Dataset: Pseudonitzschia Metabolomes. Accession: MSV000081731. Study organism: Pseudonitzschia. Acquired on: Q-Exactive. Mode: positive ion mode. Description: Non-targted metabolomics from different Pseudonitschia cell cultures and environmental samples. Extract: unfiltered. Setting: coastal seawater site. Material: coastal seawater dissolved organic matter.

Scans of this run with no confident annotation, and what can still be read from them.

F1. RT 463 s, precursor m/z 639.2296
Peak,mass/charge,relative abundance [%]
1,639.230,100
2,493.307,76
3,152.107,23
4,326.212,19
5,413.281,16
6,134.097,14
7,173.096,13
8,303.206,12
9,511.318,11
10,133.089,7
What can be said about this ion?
Small ions: 152.107 C9H14NO+, 134.097 C9H12N+. No formula scored well. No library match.

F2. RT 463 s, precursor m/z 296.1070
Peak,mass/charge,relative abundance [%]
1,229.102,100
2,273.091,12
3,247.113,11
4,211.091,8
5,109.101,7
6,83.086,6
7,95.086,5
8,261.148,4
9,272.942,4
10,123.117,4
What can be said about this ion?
Small ions: 109.101 C8H13+, 95.086 C7H11+, 83.086 C6H11+. No formula scored well. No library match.

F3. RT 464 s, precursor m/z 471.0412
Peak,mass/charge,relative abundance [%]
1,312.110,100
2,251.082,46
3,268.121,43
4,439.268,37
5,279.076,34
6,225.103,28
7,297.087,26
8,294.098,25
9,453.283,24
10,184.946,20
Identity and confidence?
No formula scored well. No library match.

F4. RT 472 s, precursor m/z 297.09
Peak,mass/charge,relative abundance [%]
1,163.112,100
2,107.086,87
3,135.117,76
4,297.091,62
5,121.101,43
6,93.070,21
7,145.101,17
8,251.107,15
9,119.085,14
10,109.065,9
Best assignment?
Small ions: 163.112 C11H15O+, 145.101 C11H13+, 135.117 C10H15+, 121.101 C9H13+, 119.085 C9H11+, 109.065 C7H9O+, 107.086 C8H11+, 93.070 C7H9+. No formula scored well. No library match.

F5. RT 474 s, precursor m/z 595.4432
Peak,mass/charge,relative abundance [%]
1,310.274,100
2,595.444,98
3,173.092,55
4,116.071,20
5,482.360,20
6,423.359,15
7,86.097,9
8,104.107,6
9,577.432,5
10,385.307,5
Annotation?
Small ions: 173.092 C7H13N2O3+, 116.071 C5H10NO2+, 104.107 C5H14NO+, 86.097 C5H12N+. No formula scored well. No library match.

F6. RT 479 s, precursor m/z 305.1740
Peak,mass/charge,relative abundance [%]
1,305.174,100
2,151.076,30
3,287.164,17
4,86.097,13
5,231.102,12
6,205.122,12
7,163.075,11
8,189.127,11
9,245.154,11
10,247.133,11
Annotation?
Small ions: 86.097 C5H12N+. Often a marker: 86.097 (leucine or isoleucine immonium); isomers are possible. No formula scored well. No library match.

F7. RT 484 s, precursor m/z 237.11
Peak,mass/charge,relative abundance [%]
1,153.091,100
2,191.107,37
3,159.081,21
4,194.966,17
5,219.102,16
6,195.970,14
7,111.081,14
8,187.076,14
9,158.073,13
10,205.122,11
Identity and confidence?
Small ions: 111.081 C7H11O+. No formula scored well. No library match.

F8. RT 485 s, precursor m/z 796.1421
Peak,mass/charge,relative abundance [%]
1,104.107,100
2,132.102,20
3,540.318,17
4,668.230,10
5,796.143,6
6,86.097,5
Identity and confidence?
Small ions: 132.102 C6H14NO2+, 104.107 C5H14NO+. Often a marker: 104.107 (choline); isomers are possible. No formula scored well. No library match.

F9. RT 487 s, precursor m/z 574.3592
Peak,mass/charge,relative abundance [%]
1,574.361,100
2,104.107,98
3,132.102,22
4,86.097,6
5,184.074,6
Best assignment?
Small ions: 132.102 C6H14NO2+, 104.107 C5H14NO+, 86.097 C5H12N+. Often a marker: 104.107 (choline); isomers are possible. No formula scored well. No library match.

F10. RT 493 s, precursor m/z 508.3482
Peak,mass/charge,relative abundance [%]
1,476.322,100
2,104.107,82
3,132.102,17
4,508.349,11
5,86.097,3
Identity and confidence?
Small ions: 132.102 C6H14NO2+, 104.107 C5H14NO+. Often a marker: 104.107 (choline); isomers are possible. No formula scored well. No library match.

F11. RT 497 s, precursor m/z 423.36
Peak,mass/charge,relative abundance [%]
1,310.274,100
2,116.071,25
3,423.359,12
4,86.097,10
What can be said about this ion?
Small ions: 116.071 C5H10NO2+, 86.097 C5H12N+. No formula scored well. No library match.

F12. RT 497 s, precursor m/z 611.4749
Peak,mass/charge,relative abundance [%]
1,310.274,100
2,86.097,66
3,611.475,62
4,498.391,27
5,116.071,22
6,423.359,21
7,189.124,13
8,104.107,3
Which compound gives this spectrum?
Small ions: 116.071 C5H10NO2+, 86.097 C5H12N+. No formula scored well. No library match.

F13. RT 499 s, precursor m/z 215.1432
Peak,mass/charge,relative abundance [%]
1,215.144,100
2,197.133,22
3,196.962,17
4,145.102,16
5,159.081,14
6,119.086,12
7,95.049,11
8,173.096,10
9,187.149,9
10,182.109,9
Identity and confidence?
Small ions: 145.102 C11H13+, 119.086 C9H11+, 95.049 C6H7O+. No formula scored well. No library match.

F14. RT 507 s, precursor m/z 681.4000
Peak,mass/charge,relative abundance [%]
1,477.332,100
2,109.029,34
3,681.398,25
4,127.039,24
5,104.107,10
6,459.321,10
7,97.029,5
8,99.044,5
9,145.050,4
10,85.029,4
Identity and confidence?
Small ions: 127.039 C6H7O3+, 109.029 C6H5O2+, 104.107 C5H14NO+. No formula scored well. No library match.

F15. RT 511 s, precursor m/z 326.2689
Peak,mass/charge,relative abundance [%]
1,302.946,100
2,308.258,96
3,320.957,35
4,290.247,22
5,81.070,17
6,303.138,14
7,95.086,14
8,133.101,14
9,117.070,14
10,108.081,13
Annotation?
Small ions: 117.070 C9H9+, 108.081 C7H10N+, 95.086 C7H11+, 81.070 C6H9+. No formula scored well. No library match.

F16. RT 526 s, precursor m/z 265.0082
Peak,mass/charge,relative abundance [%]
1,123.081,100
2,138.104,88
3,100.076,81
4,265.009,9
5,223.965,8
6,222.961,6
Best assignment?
No formula scored well. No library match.

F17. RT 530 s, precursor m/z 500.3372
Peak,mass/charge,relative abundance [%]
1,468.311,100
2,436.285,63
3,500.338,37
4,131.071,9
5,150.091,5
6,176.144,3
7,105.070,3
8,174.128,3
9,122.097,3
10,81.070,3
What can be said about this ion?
Small ions: 150.091 C9H12NO+, 131.071 C6H11O3+. No formula scored well. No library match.

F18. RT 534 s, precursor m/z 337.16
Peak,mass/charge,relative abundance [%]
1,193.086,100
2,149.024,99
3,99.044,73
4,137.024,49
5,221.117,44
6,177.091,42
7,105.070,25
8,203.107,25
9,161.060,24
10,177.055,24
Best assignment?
Small ions: 105.070 C8H9+, 99.044 C5H7O2+. No formula scored well. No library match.

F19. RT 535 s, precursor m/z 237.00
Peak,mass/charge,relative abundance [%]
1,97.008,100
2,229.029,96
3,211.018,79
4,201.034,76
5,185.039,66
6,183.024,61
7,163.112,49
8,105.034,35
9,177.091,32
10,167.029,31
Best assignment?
No formula scored well. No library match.

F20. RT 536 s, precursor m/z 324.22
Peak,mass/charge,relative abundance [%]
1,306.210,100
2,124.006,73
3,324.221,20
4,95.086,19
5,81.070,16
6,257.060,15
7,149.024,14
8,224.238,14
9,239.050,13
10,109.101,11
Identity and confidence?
Reads as calcium adduct ion (CaC15H32N4O+). Confidence 0.54.

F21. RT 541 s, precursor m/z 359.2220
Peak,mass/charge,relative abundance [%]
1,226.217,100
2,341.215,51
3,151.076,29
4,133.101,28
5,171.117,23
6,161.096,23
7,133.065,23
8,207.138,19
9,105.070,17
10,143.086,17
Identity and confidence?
Small ions: 171.117 C13H15+, 143.086 C11H11+, 133.101 C10H13+, 105.070 C8H9+. No formula scored well. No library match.

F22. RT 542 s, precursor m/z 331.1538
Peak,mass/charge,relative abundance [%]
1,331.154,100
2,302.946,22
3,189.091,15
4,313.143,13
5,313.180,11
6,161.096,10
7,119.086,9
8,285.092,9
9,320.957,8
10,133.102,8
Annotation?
Small ions: 133.102 C10H13+, 119.086 C9H11+. No formula scored well. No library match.

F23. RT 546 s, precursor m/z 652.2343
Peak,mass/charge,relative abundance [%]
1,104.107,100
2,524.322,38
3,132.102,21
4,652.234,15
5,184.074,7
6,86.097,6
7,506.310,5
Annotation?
Small ions: 132.102 C6H14NO2+, 104.107 C5H14NO+, 86.097 C5H12N+. Often a marker: 104.107 (choline); isomers are possible. No formula scored well. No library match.

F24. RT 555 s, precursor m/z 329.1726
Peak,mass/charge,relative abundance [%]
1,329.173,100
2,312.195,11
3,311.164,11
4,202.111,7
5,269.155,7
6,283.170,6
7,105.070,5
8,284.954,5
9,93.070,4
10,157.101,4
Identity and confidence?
Small ions: 157.101 C12H13+, 105.070 C8H9+, 93.070 C7H9+. No formula scored well. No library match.

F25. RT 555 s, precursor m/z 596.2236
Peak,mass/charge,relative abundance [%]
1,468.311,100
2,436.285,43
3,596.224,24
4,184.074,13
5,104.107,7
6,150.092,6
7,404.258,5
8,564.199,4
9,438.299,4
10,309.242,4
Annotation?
Small ions: 150.092 C9H12NO+, 104.107 C5H14NO+. No formula scored well. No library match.

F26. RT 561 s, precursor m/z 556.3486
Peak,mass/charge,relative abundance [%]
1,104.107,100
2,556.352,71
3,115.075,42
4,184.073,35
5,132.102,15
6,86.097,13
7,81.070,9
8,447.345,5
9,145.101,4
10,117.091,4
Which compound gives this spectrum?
Small ions: 132.102 C6H14NO2+, 115.075 C6H11O2+, 104.107 C5H14NO+, 86.097 C5H12N+, 81.070 C6H9+. Often a marker: 104.107 (choline); isomers are possible. No formula scored well. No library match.

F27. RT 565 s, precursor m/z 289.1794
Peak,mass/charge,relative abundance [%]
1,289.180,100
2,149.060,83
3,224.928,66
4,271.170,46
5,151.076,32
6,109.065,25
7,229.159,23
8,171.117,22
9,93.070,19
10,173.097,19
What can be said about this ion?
Small ions: 171.117 C13H15+, 151.076 C9H11O2+, 109.065 C7H9O+, 93.070 C7H9+. No formula scored well. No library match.

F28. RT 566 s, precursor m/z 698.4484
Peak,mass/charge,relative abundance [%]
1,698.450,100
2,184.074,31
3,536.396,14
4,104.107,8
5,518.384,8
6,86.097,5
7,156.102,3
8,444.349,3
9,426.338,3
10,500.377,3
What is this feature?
Small ions: 156.102 C8H14NO2+, 104.107 C5H14NO+, 86.097 C5H12N+. Often a marker: 104.107 (choline); isomers are possible. No formula scored well. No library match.

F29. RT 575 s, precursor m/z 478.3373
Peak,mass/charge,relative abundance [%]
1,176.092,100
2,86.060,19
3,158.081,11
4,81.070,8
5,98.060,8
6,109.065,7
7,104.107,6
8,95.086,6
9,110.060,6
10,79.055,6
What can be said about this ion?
Small ions: 158.081 C7H12NO3+, 110.060 C6H8NO+, 109.065 C7H9O+, 104.107 C5H14NO+, 98.060 C5H8NO+, 95.086 C7H11+, 86.060 C4H8NO+, 81.070 C6H9+, 79.055 C6H7+. No formula scored well. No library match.

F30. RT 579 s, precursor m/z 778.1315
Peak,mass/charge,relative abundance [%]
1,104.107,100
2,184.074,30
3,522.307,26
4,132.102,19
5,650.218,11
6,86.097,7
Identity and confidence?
Small ions: 132.102 C6H14NO2+, 104.107 C5H14NO+, 86.097 C5H12N+. Often a marker: 104.107 (choline); isomers are possible. No formula scored well. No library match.

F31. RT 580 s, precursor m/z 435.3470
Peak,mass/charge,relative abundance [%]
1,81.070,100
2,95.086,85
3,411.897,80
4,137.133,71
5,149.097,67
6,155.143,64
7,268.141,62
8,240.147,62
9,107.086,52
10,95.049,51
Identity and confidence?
Small ions: 155.143 C10H19O+, 149.097 C10H13O+, 137.133 C10H17+, 107.086 C8H11+, 95.086 C7H11+, 95.049 C6H7O+, 81.070 C6H9+. No formula scored well. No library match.

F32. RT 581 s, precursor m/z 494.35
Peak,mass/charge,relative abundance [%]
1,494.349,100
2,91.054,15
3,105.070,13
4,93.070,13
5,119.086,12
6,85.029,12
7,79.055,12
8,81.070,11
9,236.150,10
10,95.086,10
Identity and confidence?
Small ions: 119.086 C9H11+, 105.070 C8H9+, 95.086 C7H11+, 93.070 C7H9+, 91.054 C7H7+, 85.029 C4H5O2+, 81.070 C6H9+, 79.055 C6H7+. Often a marker: 91.054 (benzyl or tropylium); isomers are possible. No formula scored well. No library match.

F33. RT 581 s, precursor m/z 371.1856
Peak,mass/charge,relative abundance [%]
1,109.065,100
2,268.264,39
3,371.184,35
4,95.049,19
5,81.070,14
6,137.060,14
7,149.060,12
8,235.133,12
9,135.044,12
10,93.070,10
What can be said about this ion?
Small ions: 109.065 C7H9O+, 95.049 C6H7O+, 93.070 C7H9+, 81.070 C6H9+. No formula scored well. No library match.

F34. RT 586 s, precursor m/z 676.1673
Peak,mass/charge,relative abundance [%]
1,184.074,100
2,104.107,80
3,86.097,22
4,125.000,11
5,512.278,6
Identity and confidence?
Small ions: 104.107 C5H14NO+, 86.097 C5H12N+. Often a marker: 104.107 (choline); isomers are possible. No formula scored well. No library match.
